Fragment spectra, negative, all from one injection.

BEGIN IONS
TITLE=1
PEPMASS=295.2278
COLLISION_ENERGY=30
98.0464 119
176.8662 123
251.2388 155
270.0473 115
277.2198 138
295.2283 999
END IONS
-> Ion formula C18H31O3-; adduct and structure open. Possibly formed in the source. The spectrum may be mixed. Observed at 166 s.

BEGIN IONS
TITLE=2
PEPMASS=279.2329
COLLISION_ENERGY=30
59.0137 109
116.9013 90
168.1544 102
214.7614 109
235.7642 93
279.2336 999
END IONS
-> Tentative composition C18H31O2-. Another ion of the same compound would help confirm this. Observed at 166 s.

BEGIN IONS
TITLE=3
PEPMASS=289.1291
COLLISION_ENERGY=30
50.9065 191
59.0137 999 C2H3O2-
59.0678 163
98.9854 161
113.0606 228 C6H9O2-
164.9833 186
289.1293 313 precursor
END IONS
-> Ion formula C13H21O7-; adduct and structure open. A better scan would help confirm this. (p = 0.94). Observed at 166 s.

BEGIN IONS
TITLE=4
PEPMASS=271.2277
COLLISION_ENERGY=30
59.0138 204 C2H3O2-
79.0130 172
87.0089 252 C3H3O3-
183.1020 274
271.2284 999 precursor
END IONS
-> Tentative composition C16H31O3-. (p = 0.71) The spectrum may be mixed. Observed at 166 s.

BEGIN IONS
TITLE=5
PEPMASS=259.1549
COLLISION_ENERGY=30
57.0347 290 C3H5O-
59.0139 568 C2H3O2-
87.0087 999 C3H3O3-
113.0604 161 C6H9O2-
181.8385 157
259.1558 433 precursor
END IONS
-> C13H23O5-; most likely C12H22O3 as [M+HCOO]-. No structure assigned. (p = 0.74) The spectrum may be mixed. Observed at 167 s.

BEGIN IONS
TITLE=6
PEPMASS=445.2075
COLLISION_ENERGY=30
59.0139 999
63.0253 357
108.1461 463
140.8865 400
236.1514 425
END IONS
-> Tentative composition C21H33O10-. A better scan would help confirm this. The spectrum may be mixed. Observed at 167 s.

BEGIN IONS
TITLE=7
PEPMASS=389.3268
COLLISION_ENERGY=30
59.0139 999 C2H3O2-
87.0093 123 C3H3O3-
99.0454 89 C5H7O2-
191.8243 97
END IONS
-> Tentative composition C22H45O5-. (p = 0.72) The spectrum may be mixed. Observed at 167 s.

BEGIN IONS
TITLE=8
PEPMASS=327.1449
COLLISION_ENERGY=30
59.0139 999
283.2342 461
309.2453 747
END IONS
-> Tentative composition C16H23O7-. A better scan would help confirm this. The spectrum may be mixed. Observed at 167 s.

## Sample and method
Organism: Caenorhabditis elegans
Instrument: Thermo Orbitrap ID-X Tribrid
This injection: time: day 1 adult; method: negative mode lipidomics, C18; medium: NGM plates with OP50, 51 mM NaCl; genotype: wild type; material: whole worms (day 1 adults); chromatography: Reversed phase; Thermo Accucore Vanquish C18+ UHPLC (100 x 2.1mm, 1.5um)
Data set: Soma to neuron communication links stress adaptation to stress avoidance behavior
